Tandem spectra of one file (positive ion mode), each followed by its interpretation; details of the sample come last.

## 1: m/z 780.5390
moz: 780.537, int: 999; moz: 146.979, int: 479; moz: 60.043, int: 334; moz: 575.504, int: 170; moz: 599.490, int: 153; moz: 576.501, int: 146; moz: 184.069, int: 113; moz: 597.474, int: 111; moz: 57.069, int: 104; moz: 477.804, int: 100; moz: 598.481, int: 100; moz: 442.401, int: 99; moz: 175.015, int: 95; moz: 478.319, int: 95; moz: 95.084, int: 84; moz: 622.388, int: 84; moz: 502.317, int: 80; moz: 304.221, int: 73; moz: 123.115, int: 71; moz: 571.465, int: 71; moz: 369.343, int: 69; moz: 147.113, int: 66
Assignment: Small ions: 60.043 C2H6NO+, 57.069 C4H9+. No formula scored well. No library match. Retention time: 19.7 min. Energy setting: 20.

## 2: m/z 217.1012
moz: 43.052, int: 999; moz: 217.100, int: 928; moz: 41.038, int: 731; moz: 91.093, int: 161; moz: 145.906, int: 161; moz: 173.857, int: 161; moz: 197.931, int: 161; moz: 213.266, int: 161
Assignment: Small ions: 43.052 C3H7+, 41.038 C3H5+. Tentative formulas, best first: C17H13+ (score 0.49, explains 48%). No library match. Retention time: 19.7 min. Energy setting: 20.

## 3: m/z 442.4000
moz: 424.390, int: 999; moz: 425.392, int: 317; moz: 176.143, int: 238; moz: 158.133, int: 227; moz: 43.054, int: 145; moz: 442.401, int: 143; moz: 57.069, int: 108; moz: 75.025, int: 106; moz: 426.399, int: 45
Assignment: Precursor loses H2O to 424.390. Small ions: 57.069 C4H9+, 43.054 C3H7+. No formula scored well. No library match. Retention time: 19.7 min. Energy setting: 20.

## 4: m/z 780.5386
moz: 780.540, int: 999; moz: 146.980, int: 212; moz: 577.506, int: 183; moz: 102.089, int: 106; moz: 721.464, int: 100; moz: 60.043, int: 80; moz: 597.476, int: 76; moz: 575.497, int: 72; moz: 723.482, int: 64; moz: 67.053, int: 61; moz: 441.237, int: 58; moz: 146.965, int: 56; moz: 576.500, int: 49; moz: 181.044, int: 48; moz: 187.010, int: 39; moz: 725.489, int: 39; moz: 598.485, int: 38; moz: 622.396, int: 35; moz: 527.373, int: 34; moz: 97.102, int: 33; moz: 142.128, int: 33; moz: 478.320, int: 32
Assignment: The ion is C42H80NNaO8P+. A better scan would help confirm this. Confidence 0.91. Retention time: 19.7 min. Energy setting: 20.
Peak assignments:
- 60.043 C2H6NO+
- 97.102 C7H13+
- 102.089 C5H12NO+
- 723.482 C39H73NaO8P+ (loss of C3H7N)
- 780.540 C42H80NNaO8P+ (precursor)

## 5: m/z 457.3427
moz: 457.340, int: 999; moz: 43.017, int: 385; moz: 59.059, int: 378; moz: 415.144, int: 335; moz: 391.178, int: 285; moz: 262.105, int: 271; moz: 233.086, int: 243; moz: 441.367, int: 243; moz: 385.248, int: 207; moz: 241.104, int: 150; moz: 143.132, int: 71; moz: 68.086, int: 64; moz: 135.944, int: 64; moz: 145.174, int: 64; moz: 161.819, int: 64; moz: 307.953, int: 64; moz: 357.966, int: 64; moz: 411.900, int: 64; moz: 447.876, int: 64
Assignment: Small ions: 59.059 C2H7N2+, 43.017 C2H3O+. No formula scored well. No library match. Retention time: 19.7 min. Energy setting: 20.

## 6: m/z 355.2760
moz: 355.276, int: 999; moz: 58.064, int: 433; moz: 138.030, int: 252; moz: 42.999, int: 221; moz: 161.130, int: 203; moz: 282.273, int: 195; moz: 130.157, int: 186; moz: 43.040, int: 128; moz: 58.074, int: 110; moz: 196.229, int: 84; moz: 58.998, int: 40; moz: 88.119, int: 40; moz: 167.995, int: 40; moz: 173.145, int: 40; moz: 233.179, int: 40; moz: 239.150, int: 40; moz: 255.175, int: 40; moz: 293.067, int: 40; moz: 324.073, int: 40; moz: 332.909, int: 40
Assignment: Small ions: 130.157 C8H20N+, 58.064 C3H8N+. No formula scored well. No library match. Retention time: 19.7 min. Energy setting: 20.

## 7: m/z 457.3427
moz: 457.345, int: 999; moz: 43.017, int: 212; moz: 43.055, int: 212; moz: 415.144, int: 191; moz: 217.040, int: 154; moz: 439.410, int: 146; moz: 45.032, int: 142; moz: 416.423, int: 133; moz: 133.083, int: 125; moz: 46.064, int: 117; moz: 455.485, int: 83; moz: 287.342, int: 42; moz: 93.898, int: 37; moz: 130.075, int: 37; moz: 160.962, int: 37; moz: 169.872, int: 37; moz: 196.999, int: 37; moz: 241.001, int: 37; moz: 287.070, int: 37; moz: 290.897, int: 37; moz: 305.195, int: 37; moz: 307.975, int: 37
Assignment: Small ions: 46.064 C2H8N+, 45.032 C2H5O+, 43.055 C3H7+, 43.017 C2H3O+. No formula scored well. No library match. Retention time: 19.7 min. Energy setting: 20.

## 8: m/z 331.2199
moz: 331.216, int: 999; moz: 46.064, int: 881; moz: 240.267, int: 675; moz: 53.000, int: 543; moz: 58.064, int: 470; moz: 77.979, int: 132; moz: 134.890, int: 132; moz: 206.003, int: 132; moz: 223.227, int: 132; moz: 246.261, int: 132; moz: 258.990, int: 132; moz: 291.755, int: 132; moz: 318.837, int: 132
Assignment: Small ions: 58.064 C3H8N+, 46.064 C2H8N+. No formula scored well. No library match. Retention time: 19.7 min. Energy setting: 20.

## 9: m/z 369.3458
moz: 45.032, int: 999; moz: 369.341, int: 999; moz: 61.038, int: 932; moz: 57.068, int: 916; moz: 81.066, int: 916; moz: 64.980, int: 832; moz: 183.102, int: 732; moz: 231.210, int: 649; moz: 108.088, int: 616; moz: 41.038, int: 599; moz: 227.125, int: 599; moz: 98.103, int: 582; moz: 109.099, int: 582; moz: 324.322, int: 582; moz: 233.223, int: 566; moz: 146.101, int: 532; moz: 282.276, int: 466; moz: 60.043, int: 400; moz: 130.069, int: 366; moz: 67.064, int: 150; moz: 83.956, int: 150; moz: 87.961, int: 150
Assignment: Precursor loses CH3NO to 324.322. Small ions: 60.043 C2H6NO+, 57.068 C4H9+, 45.032 C2H5O+, 41.038 C3H5+. Tentative formulas, best first: C22H45N2O2+ (score 0.45, explains 53%). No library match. Retention time: 19.7 min. Energy setting: 20.

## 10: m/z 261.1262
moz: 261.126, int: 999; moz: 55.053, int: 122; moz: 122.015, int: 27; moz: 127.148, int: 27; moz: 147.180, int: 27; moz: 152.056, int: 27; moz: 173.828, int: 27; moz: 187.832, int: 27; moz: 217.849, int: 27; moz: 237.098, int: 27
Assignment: Small ions: 127.148 C9H19+, 55.053 C4H7+. No formula scored well. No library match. Retention time: 19.7 min. Energy setting: 20.

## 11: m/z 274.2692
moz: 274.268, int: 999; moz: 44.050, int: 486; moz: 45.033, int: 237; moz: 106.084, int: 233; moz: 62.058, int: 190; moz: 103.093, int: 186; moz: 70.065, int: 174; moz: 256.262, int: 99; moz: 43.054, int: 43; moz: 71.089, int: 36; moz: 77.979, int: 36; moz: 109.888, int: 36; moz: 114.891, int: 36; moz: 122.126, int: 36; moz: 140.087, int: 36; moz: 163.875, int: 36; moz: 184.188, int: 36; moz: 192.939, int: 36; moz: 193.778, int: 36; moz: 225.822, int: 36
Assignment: Tentative formulas, best first: C16H36NO2+ (score 0.71, explains 47%). The first would be C16H35NO2 as [M+H]+. Under C16H36NO2+: peaks explained: 256.262 C16H34NO+, 106.084 C4H12NO2+, 70.065 C4H8N+, 45.033 C2H5O+, 44.050 C2H6N+, 43.054 C3H7+. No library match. Retention time: 19.7 min. Energy setting: 20.

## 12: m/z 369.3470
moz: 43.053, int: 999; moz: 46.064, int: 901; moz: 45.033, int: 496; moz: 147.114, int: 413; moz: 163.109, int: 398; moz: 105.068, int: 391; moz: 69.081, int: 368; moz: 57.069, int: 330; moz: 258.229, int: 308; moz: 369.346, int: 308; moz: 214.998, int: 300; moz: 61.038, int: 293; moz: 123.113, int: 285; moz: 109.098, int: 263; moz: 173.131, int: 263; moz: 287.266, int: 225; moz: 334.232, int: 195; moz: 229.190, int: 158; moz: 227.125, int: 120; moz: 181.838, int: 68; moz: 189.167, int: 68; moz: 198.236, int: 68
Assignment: Ion formula probably C27H45+. Possibly formed in the source. Retention time: 19.7 min. Energy setting: 20.

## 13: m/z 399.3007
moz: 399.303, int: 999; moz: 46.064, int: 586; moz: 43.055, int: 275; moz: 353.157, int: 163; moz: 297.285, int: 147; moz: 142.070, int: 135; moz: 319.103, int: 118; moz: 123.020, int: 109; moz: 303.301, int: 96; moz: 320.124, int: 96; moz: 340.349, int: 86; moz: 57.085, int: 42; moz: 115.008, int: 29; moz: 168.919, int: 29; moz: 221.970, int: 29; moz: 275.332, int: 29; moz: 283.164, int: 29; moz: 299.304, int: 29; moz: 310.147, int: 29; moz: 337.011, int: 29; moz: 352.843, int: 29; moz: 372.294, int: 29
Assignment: Small ions: 46.064 C2H8N+, 43.055 C3H7+. No formula scored well. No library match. Retention time: 19.7 min. Energy setting: 20.

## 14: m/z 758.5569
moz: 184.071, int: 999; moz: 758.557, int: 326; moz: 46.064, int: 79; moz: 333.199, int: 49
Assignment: Ion formula probably C42H81NO8P+. Confidence 0.60. Retention time: 19.7 min. Energy setting: 20.
Peak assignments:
- 46.064 C2H8N+
- 184.071 C5H15NO4P+
- 758.557 C42H81NO8P+ (precursor)

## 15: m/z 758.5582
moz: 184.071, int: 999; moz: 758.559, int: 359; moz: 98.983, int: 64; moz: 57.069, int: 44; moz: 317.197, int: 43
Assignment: Ion formula probably C42H81NO8P+. Confidence 0.51. Retention time: 19.7 min. Energy setting: 20.
Peak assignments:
- 57.069 C4H9+
- 98.983 H4O4P+
- 184.071 C5H15NO4P+
- 758.559 C42H81NO8P+ (precursor)

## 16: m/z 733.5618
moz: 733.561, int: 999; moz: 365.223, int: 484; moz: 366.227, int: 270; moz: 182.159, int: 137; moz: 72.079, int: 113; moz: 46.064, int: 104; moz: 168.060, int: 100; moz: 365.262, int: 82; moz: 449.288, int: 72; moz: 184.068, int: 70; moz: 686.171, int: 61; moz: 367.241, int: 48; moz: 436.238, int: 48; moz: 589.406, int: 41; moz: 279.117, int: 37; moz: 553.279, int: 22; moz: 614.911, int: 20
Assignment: Small ions: 72.079 C4H10N+, 46.064 C2H8N+. No formula scored well. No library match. Retention time: 19.8 min. Energy setting: 20.

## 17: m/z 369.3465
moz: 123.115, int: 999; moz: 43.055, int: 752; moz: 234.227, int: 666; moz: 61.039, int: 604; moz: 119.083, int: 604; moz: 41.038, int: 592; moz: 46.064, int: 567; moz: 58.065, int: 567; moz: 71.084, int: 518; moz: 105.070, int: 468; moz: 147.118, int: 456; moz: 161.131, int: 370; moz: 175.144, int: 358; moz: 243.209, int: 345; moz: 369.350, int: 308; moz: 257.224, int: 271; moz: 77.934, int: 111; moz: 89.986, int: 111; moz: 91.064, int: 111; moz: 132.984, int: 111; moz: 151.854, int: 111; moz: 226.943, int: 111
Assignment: Small ions: 71.084 C5H11+, 58.065 C3H8N+, 46.064 C2H8N+, 43.055 C3H7+, 41.038 C3H5+. No formula scored well. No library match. Retention time: 19.8 min. Energy setting: 20.

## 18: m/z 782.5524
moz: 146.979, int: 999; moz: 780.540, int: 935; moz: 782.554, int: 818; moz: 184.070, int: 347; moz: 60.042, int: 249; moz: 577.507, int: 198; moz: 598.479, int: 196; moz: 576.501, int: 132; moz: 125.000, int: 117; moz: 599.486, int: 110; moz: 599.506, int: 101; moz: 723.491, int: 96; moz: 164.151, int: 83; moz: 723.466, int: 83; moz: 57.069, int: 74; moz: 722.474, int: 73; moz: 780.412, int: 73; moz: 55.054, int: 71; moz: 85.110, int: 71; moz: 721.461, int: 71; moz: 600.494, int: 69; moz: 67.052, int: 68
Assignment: Small ions: 60.042 C2H6NO+, 57.069 C4H9+, 55.054 C4H7+. No formula scored well. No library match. Retention time: 19.8 min. Energy setting: 20.

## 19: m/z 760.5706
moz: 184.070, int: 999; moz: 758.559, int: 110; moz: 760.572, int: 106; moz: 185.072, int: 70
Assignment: The ion is C42H83NO8P+. A better scan would help confirm this. Confidence 0.95. Retention time: 19.8 min. Energy setting: 20.

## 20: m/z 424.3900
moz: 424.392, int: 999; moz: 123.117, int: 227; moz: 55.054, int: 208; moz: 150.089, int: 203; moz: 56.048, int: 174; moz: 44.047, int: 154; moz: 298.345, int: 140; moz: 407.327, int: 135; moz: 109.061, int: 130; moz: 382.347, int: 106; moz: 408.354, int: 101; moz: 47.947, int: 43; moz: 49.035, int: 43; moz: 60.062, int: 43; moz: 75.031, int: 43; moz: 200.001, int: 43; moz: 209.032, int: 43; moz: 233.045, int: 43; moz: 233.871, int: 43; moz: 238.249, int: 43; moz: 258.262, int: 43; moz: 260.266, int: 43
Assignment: Precursor loses C3H6 to 382.347. Small ions: 56.048 C3H6N+, 55.054 C4H7+. No formula scored well. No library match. Retention time: 19.8 min. Energy setting: 20.

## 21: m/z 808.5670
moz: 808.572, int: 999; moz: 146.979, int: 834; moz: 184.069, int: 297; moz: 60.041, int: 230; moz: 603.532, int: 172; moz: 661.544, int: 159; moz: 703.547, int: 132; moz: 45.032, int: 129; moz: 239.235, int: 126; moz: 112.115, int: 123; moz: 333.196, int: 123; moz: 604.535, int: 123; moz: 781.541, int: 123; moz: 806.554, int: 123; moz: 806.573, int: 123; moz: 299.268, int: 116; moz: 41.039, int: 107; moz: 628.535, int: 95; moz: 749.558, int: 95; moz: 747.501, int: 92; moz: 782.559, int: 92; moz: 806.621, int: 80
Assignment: Small ions: 45.032 C2H5O+, 41.039 C3H5+. No formula scored well. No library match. Retention time: 19.8 min. Energy setting: 20.

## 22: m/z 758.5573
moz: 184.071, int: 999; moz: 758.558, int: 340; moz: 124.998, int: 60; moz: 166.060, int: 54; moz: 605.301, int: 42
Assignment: Probably PC 34:2, C42H80NO8P, as [M+H]+. Confidence 0.87. Retention time: 19.8 min. Energy setting: 20.
Peak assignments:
- 124.998 C2H6O4P+
- 166.060 C5H13NO3P+
- 184.071 C5H15NO4P+
- 758.558 C42H81NO8P+ (precursor)

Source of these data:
Organism: Homo sapiens
Instrument: Bruker TIMS tof MS
Extract: untreated raw urine
Material: urine
Run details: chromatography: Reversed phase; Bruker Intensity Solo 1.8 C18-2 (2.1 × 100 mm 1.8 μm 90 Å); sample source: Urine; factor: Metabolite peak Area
Dataset: Evaluation of FASP protocol for a mass spectrometry based multiomics analysis of urine sample
